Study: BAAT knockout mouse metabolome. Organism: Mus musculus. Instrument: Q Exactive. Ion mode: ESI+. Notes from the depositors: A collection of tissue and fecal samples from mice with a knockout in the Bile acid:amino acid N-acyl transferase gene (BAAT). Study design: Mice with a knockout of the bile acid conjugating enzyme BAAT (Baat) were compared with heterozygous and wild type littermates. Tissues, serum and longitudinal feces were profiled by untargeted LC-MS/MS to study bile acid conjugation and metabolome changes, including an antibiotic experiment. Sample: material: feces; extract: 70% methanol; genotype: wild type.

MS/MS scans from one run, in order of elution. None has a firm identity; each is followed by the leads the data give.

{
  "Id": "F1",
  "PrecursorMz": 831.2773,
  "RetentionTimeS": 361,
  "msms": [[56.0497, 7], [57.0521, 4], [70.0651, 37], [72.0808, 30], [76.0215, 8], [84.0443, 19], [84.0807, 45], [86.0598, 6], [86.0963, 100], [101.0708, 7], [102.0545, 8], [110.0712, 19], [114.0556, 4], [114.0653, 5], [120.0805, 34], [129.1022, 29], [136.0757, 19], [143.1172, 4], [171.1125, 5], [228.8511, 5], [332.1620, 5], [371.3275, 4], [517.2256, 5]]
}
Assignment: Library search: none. No confident formula. By mass alone: 171.1125 C8H15N2O2+, 136.0757 C8H10NO+, 129.1022 C6H13N2O+, 120.0805 C8H10N+, 110.0712 C5H8N3+, 102.0545 C4H8NO2+, 101.0708 C4H9N2O+, 86.0963 C5H12N+, 86.0598 C4H8NO+, 84.0807 C5H10N+, 84.0443 C4H6NO+, 72.0808 C4H10N+, 70.0651 C4H8N+, 56.0497 C3H6N+. Possible markers: 136.0757 (tyrosine immonium), 120.0805 (phenylalanine immonium), 110.0712 (histidine immonium).

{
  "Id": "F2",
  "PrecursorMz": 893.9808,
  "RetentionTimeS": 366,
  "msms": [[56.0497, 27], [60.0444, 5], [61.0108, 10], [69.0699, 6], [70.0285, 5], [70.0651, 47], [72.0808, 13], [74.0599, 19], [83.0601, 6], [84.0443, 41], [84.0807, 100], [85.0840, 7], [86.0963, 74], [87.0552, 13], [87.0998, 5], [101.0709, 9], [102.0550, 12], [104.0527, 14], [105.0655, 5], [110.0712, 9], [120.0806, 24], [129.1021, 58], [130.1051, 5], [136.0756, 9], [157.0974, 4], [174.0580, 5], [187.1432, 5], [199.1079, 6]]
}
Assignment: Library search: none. No confident formula. By mass alone: 136.0756 C8H10NO+, 129.1021 C6H13N2O+, 120.0806 C8H10N+, 110.0712 C5H8N3+, 102.0550 C4H8NO2+, 101.0709 C4H9N2O+, 87.0552 C3H7N2O+, 86.0963 C5H12N+, 84.0807 C5H10N+, 84.0443 C4H6NO+, 83.0601 C4H7N2+, 74.0599 C3H8NO+, 72.0808 C4H10N+, 70.0651 C4H8N+, 70.0285 C3H4NO+, 69.0699 C5H9+, 56.0497 C3H6N+. Possible markers: 120.0806 (phenylalanine immonium), 86.0963 (leucine or isoleucine immonium), 84.0807 (lysine or pipecolate immonium).

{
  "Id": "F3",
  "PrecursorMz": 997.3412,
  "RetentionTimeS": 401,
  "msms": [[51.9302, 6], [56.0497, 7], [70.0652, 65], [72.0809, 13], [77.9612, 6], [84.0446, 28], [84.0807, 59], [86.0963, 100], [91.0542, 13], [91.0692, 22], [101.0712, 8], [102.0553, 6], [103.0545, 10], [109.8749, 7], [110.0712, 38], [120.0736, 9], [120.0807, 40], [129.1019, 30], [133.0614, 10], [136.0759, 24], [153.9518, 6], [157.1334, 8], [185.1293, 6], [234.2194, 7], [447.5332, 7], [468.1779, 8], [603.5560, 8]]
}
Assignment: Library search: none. No confident formula. By mass alone: 157.1334 C8H17N2O+, 136.0759 C8H10NO+, 120.0807 C8H10N+, 110.0712 C5H8N3+, 103.0545 C8H7+, 102.0553 C4H8NO2+, 101.0712 C4H9N2O+, 91.0542 C7H7+, 86.0963 C5H12N+, 84.0807 C5H10N+, 84.0446 C4H6NO+, 72.0809 C4H10N+, 70.0652 C4H8N+, 56.0497 C3H6N+. Possible markers: 136.0759 (tyrosine immonium), 120.0807 (phenylalanine immonium), 110.0712 (histidine immonium).

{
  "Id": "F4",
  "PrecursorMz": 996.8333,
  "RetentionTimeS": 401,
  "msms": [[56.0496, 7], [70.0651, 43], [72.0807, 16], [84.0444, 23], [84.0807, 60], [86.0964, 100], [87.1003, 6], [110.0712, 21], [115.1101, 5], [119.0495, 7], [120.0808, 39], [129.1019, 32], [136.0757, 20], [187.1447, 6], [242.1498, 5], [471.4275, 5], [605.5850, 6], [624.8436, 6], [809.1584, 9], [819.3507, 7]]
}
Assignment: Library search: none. No confident formula. By mass alone: 136.0757 C8H10NO+, 129.1019 C6H13N2O+, 120.0808 C8H10N+, 110.0712 C5H8N3+, 86.0964 C5H12N+, 84.0807 C5H10N+, 84.0444 C4H6NO+, 72.0807 C4H10N+, 70.0651 C4H8N+, 56.0496 C3H6N+. Possible markers: 136.0757 (tyrosine immonium), 120.0808 (phenylalanine immonium), 110.0712 (histidine immonium).

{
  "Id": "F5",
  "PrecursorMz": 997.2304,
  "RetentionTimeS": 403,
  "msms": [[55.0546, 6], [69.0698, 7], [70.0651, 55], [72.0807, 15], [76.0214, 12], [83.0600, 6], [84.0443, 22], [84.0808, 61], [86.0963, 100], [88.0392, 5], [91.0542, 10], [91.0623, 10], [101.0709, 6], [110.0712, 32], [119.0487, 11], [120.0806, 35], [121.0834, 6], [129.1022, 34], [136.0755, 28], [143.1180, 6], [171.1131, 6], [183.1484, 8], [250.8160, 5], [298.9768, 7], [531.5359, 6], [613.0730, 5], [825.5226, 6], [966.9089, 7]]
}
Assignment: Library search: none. No confident formula. By mass alone: 143.1180 C7H15N2O+, 136.0755 C8H10NO+, 129.1022 C6H13N2O+, 120.0806 C8H10N+, 110.0712 C5H8N3+, 101.0709 C4H9N2O+, 91.0542 C7H7+, 88.0392 C3H6NO2+, 86.0963 C5H12N+, 84.0808 C5H10N+, 84.0443 C4H6NO+, 83.0600 C4H7N2+, 72.0807 C4H10N+, 70.0651 C4H8N+, 69.0698 C5H9+, 55.0546 C4H7+. Possible markers: 136.0755 (tyrosine immonium), 120.0806 (phenylalanine immonium), 110.0712 (histidine immonium).

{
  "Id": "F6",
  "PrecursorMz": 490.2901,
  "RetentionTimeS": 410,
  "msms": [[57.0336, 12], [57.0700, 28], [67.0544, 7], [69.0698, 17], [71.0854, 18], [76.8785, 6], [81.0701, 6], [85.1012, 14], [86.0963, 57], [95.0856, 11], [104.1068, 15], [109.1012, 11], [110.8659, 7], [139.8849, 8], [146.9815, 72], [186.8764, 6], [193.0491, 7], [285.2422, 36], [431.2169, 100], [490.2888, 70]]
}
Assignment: Tentatively the lipid LPC 14:0 (C22H46NO7P, [M+Na]+).
Peaks:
  57.0336 C3H5O+
  57.0700 C4H9+
  67.0544 C5H7+
  69.0698 C5H9+
  71.0854 C5H11+
  81.0701 C6H9+
  85.1012 C6H13+
  86.0963 C5H12N+
  95.0856 C7H11+
  104.1068 C5H14NO+
  109.1012 C8H13+
  146.9815 C2H5NaO4P+
  193.0491 C10H9O4+
  285.2422 C17H33O3+
  431.2169 C19H37NaO7P+ (loss of C3H9N)
  490.2888 C22H46NNaO7P+ (precursor)

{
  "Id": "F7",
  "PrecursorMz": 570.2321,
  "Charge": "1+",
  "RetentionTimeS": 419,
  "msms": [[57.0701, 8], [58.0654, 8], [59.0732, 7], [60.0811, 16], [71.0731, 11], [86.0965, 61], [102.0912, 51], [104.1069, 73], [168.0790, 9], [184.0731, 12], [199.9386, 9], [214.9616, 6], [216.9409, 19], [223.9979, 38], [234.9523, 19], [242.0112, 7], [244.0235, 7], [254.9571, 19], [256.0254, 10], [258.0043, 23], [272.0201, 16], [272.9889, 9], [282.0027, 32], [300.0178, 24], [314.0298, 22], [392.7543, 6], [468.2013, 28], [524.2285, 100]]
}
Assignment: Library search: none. No confident formula. Precursor loses CH2O2 to 524.2285. By mass alone: 104.1069 C5H14NO+, 102.0912 C5H12NO+, 86.0965 C5H12N+, 60.0811 C3H10N+, 58.0654 C3H8N+, 57.0701 C4H9+. Possible markers: 104.1069 (choline).

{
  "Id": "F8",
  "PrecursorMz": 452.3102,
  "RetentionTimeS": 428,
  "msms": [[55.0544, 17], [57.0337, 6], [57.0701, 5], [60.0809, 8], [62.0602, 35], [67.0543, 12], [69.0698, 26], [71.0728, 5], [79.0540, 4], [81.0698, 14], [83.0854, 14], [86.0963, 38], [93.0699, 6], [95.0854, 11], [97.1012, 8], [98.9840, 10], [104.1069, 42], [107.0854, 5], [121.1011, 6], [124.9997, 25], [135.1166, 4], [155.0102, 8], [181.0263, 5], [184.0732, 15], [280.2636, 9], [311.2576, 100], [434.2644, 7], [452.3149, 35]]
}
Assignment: Tentatively the lipid LPC O-14:1 (C22H46NO6P, [M+H]+).
Peaks:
  55.0544 C4H7+
  57.0337 C3H5O+
  57.0701 C4H9+
  60.0809 C3H10N+
  62.0602 C2H8NO+
  67.0543 C5H7+
  69.0698 C5H9+
  79.0540 C6H7+
  81.0698 C6H9+
  83.0854 C6H11+
  86.0963 C5H12N+
  93.0699 C7H9+
  95.0854 C7H11+
  97.1012 C7H13+
  98.9840 H4O4P+
  104.1069 C5H14NO+
  107.0854 C8H11+
  121.1011 C9H13+
  124.9997 C2H6O4P+
  135.1166 C10H15+
  155.0102 C3H8O5P+
  181.0263 C5H10O5P+
  184.0732 C5H15NO4P+
  280.2636 C18H34NO+
  311.2576 C19H35O3+
  452.3149 C22H47NO6P+ (precursor)
